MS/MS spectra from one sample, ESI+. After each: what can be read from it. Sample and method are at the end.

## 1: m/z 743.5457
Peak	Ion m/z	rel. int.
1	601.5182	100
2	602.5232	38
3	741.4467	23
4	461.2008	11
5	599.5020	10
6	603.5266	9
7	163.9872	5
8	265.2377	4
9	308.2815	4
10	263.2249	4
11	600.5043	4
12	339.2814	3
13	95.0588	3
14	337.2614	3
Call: Best ion formula, uncertain: C41H77NO8P+. What was isolated is the M+1 isotope of that ion. (p = 0.60). RT = 6.9 min

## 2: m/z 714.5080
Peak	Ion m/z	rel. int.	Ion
1	599.5032	100
2	621.4836	68	C34H70O7P+
3	600.5029	27
4	120.9405	18
5	573.4918	13
6	263.2222	13	C14H31O4+
7	337.2631	7
8	601.5095	6
9	95.0575	6
10	622.4838	6	C33H69NO7P+
11	574.4843	6	C36H64NO4+
12	597.4834	6
13	161.1109	5
14	81.0407	5
Call: Probably PE 34:3, C39H72NO8P, as [M+H]+. This scan alone may not settle the call. (p = 0.72). RT = 6.4 min

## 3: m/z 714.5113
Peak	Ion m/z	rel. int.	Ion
1	599.5040	100
2	621.4846	68	C34H70O7P+
3	600.5054	27
4	120.9404	15
5	573.4862	14	C37H65O4+
6	263.2238	9
7	619.4703	7	C34H68O7P+
8	337.2624	7
9	601.5079	7
10	439.2173	7
11	95.0578	6
12	81.0412	6
13	137.1115	6
14	123.0923	5
Call: Probably PE 34:3, C39H72NO8P, as [M+H]+. This scan alone may not settle the call. (p = 0.71). RT = 6.5 min

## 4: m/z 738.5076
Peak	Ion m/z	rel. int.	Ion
1	163.9877	100
2	601.5181	85	C37H70NaO4+
3	597.4851	70	C37H66NaO4+
4	738.5062	59	C39H74NNaO8P+ precursor
5	575.5031	51
6	120.9411	40
7	695.4636	36	C37H69NaO8P+
8	598.4866	34
9	576.5043	22
10	602.5222	20
11	736.6111	19
12	599.5037	19
13	696.4667	19
14	461.2002	13
Call: Probably PE 34:2, C39H74NO8P, as [M+Na]+. Another ion of the same compound would help confirm this. (p = 0.74). RT = 6.9 min

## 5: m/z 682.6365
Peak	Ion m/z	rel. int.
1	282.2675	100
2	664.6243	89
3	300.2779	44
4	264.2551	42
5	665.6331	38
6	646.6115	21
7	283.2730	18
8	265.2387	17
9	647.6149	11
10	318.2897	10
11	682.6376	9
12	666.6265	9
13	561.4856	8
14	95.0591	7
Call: Best ion formula, uncertain: C42H84NO5+. Some main peaks are unassigned, so the spectrum may be mixed. RT = 7.2 min

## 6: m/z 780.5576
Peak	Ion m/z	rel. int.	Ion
1	599.5026	100
2	184.0539	82
3	600.5042	29
4	263.2231	11	C14H31O4+
5	350.2607	9
6	337.2627	9
7	780.5564	8	C42H80NNaO8P+ precursor
8	81.0405	5
9	207.9813	5
10	185.0577	5
11	695.5201	4
12	124.9744	3
13	601.5071	3
14	95.0577	3
Call: Best ion formula, uncertain: C42H80NNaO8P+. Another ion of the same compound would help confirm this. (p = 0.50). RT = 6.3 min

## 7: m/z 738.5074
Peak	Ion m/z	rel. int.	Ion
1	601.5187	100	C37H70NaO4+
2	163.9875	76
3	597.4841	60	C37H66NaO4+
4	738.5070	45	C39H74NNaO8P+ precursor
5	575.5016	41
6	120.9413	40
7	695.4647	26	C37H69NaO8P+
8	598.4882	25
9	602.5225	24
10	736.6115	17
11	696.4646	15
12	576.5044	15
13	461.1993	13
14	599.4959	12
Call: Probably PE 34:2, C39H74NO8P, as [M+Na]+. Another ion of the same compound would help confirm this. (p = 0.73). RT = 7.0 min

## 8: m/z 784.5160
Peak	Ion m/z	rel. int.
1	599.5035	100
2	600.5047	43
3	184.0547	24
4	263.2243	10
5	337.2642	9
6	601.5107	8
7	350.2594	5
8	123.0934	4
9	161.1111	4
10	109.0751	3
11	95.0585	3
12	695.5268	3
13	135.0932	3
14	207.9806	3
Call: A weak lead: PS 34:1, C40H76NO10P, [M+Na]+. Another ion of the same compound would help confirm this. (p = 0.53). RT = 6.4 min

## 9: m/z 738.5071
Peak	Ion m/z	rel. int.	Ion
1	163.9875	100
2	597.4838	54	C37H66NaO4+
3	738.5082	51	C39H74NNaO8P+ precursor
4	575.5018	47
5	736.6125	44
6	599.5024	42	C37H68NaO4+
7	695.4656	39	C37H69NaO8P+
8	120.9414	33
9	461.1982	30
10	598.4882	29
11	576.5084	19
12	601.5154	17	C37H70NaO4+
13	696.4675	16
14	474.3768	13
Call: Probably PE 34:2, C39H74NO8P, as [M+Na]+. Another ion of the same compound would help confirm this. (p = 0.72). RT = 6.9 min

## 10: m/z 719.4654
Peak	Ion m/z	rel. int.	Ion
1	621.4861	100	C39H66NaO4+
2	599.5024	75	C37H68NaO4+
3	622.4877	51
4	719.4648	44	C39H69NaO8P+ precursor
5	600.5076	31
6	120.9415	20
7	623.4932	14
8	263.2254	9
9	601.5073	9
10	439.2156	7
11	457.2299	6
12	123.0936	5
13	109.0750	4
14	121.0753	4
Call: A weak lead: PA 36:4, C39H69O8P, [M+Na]+. (p = 0.51). RT = 6.3 min

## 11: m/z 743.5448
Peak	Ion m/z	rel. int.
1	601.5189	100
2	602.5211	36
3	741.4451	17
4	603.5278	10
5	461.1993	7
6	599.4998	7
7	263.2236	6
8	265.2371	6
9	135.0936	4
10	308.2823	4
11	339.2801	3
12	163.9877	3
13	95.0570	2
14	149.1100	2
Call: Best ion formula, uncertain: C41H77NO8P+. What was isolated is the M+1 isotope of that ion. (p = 0.83). RT = 7.0 min

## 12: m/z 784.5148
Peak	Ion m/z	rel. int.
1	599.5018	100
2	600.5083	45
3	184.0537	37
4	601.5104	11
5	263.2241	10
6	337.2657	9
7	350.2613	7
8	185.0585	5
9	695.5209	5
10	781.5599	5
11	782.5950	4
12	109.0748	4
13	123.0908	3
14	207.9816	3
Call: Probably PS 34:1, C40H76NO10P, as [M+Na]+. Another ion of the same compound would help confirm this. (p = 0.82). RT = 6.3 min

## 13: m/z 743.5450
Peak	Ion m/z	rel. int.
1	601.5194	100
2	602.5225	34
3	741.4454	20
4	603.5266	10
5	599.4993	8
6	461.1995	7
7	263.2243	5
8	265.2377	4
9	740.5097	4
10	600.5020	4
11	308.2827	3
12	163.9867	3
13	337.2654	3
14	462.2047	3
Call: Best ion formula, uncertain: C41H77NO8P+. What was isolated is the M+1 isotope of that ion. (p = 0.53). RT = 7.0 min

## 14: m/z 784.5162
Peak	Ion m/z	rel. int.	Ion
1	599.5032	100
2	184.0544	69
3	600.5068	45
4	337.2652	12
5	263.2239	11	C17H29NO+•
6	185.0568	10
7	601.5098	8
8	350.2590	7
9	781.5577	7
10	695.5273	5
11	782.5908	5
12	109.0767	4
13	338.2643	4
14	95.0588	3
Call: Probably PS 34:1, C40H76NO10P, as [M+Na]+. Another ion of the same compound would help confirm this. (p = 0.80). RT = 6.2 min

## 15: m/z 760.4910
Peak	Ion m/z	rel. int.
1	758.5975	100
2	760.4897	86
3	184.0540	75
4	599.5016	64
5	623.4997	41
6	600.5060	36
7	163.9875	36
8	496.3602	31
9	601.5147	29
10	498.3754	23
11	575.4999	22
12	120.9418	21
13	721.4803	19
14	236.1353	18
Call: Best ion formula, uncertain: C41H72NNaO8P+. Another ion of the same compound would help confirm this. RT = 7.0 min

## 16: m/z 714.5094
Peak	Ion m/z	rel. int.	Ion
1	599.5026	100
2	621.4853	87	C34H70O7P+
3	600.5050	32
4	120.9425	17
5	263.2228	14	C14H31O4+
6	573.4885	13	C37H65O4+
7	95.0565	12
8	622.4857	9
9	619.4703	7	C34H68O7P+
10	597.4883	7
11	574.4919	7
12	601.5113	6
13	337.2595	6
14	439.2166	5
Call: Probably PE 34:3, C39H72NO8P, as [M+H]+. This scan alone may not settle the call. (p = 0.72). RT = 6.5 min

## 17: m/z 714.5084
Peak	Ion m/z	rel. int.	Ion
1	599.5031	100
2	621.4858	78	C34H70O7P+
3	600.5060	22
4	163.9884	20
5	120.9407	18
6	263.2233	13	C17H29NO+•
7	549.4884	12	C35H65O4+
8	95.0587	8
9	712.4976	7
10	137.1099	7
11	571.4632	7
12	575.5060	7	C37H67O4+
13	81.0405	6
14	573.4918	6
Call: Probably PE 34:3, C39H72NO8P, as [M+H]+. This scan alone may not settle the call. (p = 0.82). RT = 6.7 min

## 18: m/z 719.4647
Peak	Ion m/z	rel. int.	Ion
1	621.4846	100	C39H66NaO4+
2	599.5027	65	C37H68NaO4+
3	622.4890	51
4	719.4628	43	C39H69NaO8P+ precursor
5	600.5070	27
6	120.9404	17
7	623.4930	15
8	601.5114	9
9	263.2243	7
10	109.0751	5
11	123.0929	4
12	619.4683	3
13	439.2199	3
14	95.0576	3
Call: A weak lead: PA 36:4, C39H69O8P, [M+Na]+. (p = 0.51). RT = 6.3 min

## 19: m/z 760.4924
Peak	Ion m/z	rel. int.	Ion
1	760.4897	100
2	758.5992	98
3	184.0540	61
4	599.5038	60
5	163.9880	47
6	600.5063	34
7	601.5161	33
8	623.5035	29
9	498.3784	25
10	496.3591	22
11	721.4807	22
12	575.4981	20
13	120.9412	17
14	263.2252	16	C17H29NO+•
Call: Best ion formula, uncertain: C41H72NNaO8P+. Another ion of the same compound would help confirm this. (p = 0.73). RT = 7.0 min

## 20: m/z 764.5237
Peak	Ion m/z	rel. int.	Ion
1	163.9875	100
2	764.5247	64	C41H76NNaO8P+ precursor
3	623.5001	57	C39H68NaO4+
4	601.5182	44
5	120.9407	36
6	721.4808	36	C39H71NaO8P+
7	761.4904	26
8	624.5046	26
9	602.5235	23
10	722.4808	19
11	762.4953	14
12	575.4995	12	C35H68NaO4+
13	761.6057	10
14	439.2177	10
Call: Best ion formula, uncertain: C41H76NNaO8P+. Another ion of the same compound would help confirm this. (p = 0.58). RT = 7.1 min

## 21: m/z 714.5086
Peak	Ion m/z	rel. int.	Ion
1	599.5036	100
2	621.4839	78	C34H70O7P+
3	600.5073	27
4	120.9410	19
5	573.4828	13
6	337.2637	11
7	95.0579	11
8	263.2252	10
9	601.5096	10
10	574.4875	5
11	622.4877	5
12	109.0757	5
13	439.2114	4
14	107.0593	4
Call: Best ion formula, uncertain: C39H73NO8P+. This scan alone may not settle the call. (p = 0.79). RT = 6.4 min

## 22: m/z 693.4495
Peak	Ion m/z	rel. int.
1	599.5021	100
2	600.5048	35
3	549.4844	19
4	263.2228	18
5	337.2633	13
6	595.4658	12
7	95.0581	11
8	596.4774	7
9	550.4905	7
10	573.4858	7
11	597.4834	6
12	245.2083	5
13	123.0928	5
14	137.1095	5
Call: Best ion formula, uncertain: C39H66O8P+. Some main peaks are unassigned, so the spectrum may be mixed. RT = 6.6 min

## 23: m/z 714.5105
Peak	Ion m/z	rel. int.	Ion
1	599.5019	100
2	621.4855	73	C34H70O7P+
3	600.5065	29
4	120.9408	12
5	263.2210	10	C14H31O4+
6	573.4835	10
7	337.2652	10
8	601.5184	9
9	574.4890	9
10	123.0923	8
11	619.4670	8	C34H68O7P+
12	597.4875	8
13	439.2152	7
14	575.4968	6
Call: Best ion formula, uncertain: C39H73NO8P+. This scan alone may not settle the call. (p = 0.78). RT = 6.4 min

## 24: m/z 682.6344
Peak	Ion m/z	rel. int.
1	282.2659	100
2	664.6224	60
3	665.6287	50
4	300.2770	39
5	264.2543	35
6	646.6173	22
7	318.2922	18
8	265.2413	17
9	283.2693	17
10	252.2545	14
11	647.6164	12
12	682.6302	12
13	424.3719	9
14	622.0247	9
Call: Best ion formula, uncertain: C42H84NO5+. Some main peaks are unassigned, so the spectrum may be mixed. RT = 7.2 min

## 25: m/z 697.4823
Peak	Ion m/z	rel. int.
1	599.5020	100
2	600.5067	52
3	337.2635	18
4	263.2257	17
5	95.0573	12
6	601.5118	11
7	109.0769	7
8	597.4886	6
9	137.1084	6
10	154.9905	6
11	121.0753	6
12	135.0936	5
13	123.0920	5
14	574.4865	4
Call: Likely formula C39H69O8P ([M+H]+, ion C39H70O8P+). RT = 6.9 min

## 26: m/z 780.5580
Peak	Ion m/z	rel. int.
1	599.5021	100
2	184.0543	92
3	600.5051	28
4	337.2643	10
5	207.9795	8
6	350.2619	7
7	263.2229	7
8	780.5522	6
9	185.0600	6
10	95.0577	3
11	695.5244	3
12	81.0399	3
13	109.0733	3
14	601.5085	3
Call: Best ion formula, uncertain: C42H80NNaO8P+. Another ion of the same compound would help confirm this. RT = 6.4 min

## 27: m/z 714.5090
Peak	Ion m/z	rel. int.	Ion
1	599.5026	100
2	621.4865	86	C34H70O7P+
3	120.9405	28
4	571.4695	27	C37H63O4+
5	163.9878	21
6	575.5008	21	C37H67O4+
7	712.4884	21
8	549.4865	18	C35H65O4+
9	600.5074	17
10	669.4516	12	C37H66O8P+
11	572.4738	9
12	576.5107	8
13	95.0584	8
14	123.0921	8
Call: Probably PE 34:3, C39H72NO8P, as [M+H]+. This scan alone may not settle the call. (p = 0.82). RT = 6.7 min

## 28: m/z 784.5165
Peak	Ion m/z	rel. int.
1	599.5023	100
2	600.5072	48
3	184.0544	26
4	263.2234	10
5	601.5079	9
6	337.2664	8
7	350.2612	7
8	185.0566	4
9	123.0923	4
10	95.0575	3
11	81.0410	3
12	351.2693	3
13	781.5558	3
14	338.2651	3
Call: A weak lead: PS 34:1, C40H76NO10P, [M+Na]+. Another ion of the same compound would help confirm this. (p = 0.56). RT = 6.3 min

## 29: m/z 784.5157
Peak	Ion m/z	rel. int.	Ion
1	599.5026	100
2	600.5070	43
3	184.0539	29
4	601.5075	11
5	263.2229	9	C14H31O4+
6	337.2624	8
7	350.2616	7
8	185.0552	4
9	781.5571	4
10	123.0914	4
11	109.0750	3
12	695.5277	3
13	207.9809	3
14	95.0573	3
Call: Probably PS 34:1, C40H76NO10P, as [M+Na]+. Another ion of the same compound would help confirm this. (p = 0.72). RT = 6.3 min

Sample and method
Organism: Suillus umbonatus
Acquired on: impact HD
Study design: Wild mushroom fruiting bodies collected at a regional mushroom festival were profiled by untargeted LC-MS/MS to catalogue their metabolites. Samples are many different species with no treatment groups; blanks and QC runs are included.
Sample: extract: methanol; material: mushroom fruiting body tissue; setting: wild collected, mushroom festival, rural
Study: Mount Pisgah Mushrooms 2019 Samples
